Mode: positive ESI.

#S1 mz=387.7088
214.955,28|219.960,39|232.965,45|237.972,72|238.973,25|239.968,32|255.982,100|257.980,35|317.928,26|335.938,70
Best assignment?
Likely inorganic or metal-containing ion. (p = 0.80). Retention time: 350 s.

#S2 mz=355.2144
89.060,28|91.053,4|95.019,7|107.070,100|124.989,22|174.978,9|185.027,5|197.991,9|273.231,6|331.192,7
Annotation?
Tentative composition C16H35O6S+. (p = 0.62). Retention time: 342 s.
Ranked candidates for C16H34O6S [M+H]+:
2-(2-dodecoxyethoxy)ethyl hydrogen sulfate, CCCCCCCCCCCCOCCOCCOS(=O)(=O)O, p=46%
dodecyl 2-(2-hydroxyethoxy)ethyl sulfate, CCCCCCCCCCCCOS(=O)(=O)OCCOCCO, p=4%
other, p=50%
Peak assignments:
89.060 C4H9O2+
91.053 C7H7+
107.070 C4H11O3+
124.989 C2H5O4S+

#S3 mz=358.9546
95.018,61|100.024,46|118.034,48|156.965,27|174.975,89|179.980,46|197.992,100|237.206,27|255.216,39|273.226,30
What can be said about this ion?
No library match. No confident formula. Retention time: 354 s.

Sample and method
Source given for the study: food metagenome
Mass spectrometer: maXis
Method: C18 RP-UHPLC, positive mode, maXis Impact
Extract: ethanol
Title: GFOP - Food - Plate8 normalLQ
MassIVE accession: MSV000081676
